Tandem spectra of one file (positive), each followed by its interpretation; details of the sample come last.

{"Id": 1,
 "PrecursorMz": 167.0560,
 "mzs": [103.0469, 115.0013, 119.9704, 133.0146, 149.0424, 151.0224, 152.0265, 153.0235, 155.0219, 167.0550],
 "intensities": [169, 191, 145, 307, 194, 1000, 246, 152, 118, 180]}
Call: Likely formula C5H10O6 ([M+H]+, ion C5H11O6+). This scan alone may not settle the call. (p = 0.75). Eluted at 522 s.
Peak assignments: 167.0550: precursor; 151.0224: C4H7O6+; 133.0146: C4H5O5+; 115.0013: C4H3O4+

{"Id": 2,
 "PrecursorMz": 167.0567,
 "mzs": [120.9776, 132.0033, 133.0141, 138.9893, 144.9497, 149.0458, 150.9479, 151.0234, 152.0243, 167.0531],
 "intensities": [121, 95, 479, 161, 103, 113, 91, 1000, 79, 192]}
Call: Tentative composition C5H11O6+. This scan alone may not settle the call. (p = 0.81). Eluted at 525 s.
Peak assignments: 167.0531: precursor; 151.0234: C4H7O6+; 149.0458: C5H9O5+; 133.0141: C4H5O5+
Possible structures for C5H10O6 [M+H]+ (probability): Xylonic acid, O=C(O)C(O)C(O)C(O)CO, p=0.25; Xylan,Birch, OC1OC(O)C(O)C(O)C1O, p=0.03; something else, p=0.72

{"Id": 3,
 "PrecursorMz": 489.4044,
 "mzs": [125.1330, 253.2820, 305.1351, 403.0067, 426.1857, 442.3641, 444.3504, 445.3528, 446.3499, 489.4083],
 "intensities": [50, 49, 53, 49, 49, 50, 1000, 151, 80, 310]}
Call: Formula candidates: C30H53N2O3+ 0.86. The first would be C30H52N2O3 as [M+H]+. Under C30H53N2O3+: main product ions: 444.3504 C28H46NO3+, 442.3641 C29H48NO2+, 125.1330 C9H17+. Eluted at 575 s.

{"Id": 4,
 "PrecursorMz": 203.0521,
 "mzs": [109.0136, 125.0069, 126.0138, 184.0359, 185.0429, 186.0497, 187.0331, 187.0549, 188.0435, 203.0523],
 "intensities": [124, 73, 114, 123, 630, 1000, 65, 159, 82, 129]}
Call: [M+H]+ of C12H10OS; best candidate, uncertain: Diphenylsulfoxide, [O-][S+](c1ccccc1)c1ccccc1. Likely class: Benzene and substituted derivatives. (p = 0.67). Eluted at 595 s.
Peak assignments: 203.0523: precursor; 185.0429: C12H9S+; 125.0069: C6H5OS+
Possible structures for C12H10OS [M+H]+ (probability): Diphenylsulfoxide, [O-][S+](c1ccccc1)c1ccccc1, p=0.67; something else, p=0.33

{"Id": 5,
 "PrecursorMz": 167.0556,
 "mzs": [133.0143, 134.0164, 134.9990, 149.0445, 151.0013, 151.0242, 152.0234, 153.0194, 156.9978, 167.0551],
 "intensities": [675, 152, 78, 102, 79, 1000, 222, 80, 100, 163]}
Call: Likely formula C5H10O6 ([M+H]+, ion C5H11O6+). This scan alone may not settle the call. (p = 0.73). Eluted at 470 s.
Peak assignments: 167.0551: precursor; 151.0242: C4H7O6+; 149.0445: C5H9O5+; 133.0143: C4H5O5+

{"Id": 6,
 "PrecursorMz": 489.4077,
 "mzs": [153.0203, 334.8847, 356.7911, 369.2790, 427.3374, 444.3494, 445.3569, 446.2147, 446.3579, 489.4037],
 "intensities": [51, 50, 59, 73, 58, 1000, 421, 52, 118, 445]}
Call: Mass differences fit C2H7N to 444.3494. Formula candidates: C30H53N2O3+ 0.09. Eluted at 577 s.

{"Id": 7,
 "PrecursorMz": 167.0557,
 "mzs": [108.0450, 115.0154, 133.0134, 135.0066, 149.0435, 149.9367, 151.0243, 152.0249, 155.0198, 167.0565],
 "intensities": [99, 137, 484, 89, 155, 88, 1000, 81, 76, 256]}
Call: Tentative composition C5H11O6+. This scan alone may not settle the call. (p = 0.77). Eluted at 530 s.
Peak assignments: 167.0565: precursor; 151.0243: C4H7O6+; 149.0435: C5H9O5+; 133.0134: C4H5O5+
Possible structures for C5H10O6 [M+H]+ (probability): Xylonic acid, O=C(O)C(O)C(O)C(O)CO, p=0.25; Xylan,Birch, OC1OC(O)C(O)C(O)C1O, p=0.03; something else, p=0.72

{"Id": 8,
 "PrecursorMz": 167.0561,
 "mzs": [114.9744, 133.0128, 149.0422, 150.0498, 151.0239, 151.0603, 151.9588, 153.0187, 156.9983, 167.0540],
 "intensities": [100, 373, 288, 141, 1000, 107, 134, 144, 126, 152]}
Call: Likely formula C5H10O6 ([M+H]+, ion C5H11O6+). This scan alone may not settle the call. (p = 0.72). Eluted at 518 s.
Peak assignments: 167.0540: precursor; 151.0239: C4H7O6+; 133.0128: C4H5O5+

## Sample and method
Study organism: Colostethus panamansis
Instrument: maXis
Extract: ethyl acetate
Setting: ventral skin
Medium: R2A broth
Project: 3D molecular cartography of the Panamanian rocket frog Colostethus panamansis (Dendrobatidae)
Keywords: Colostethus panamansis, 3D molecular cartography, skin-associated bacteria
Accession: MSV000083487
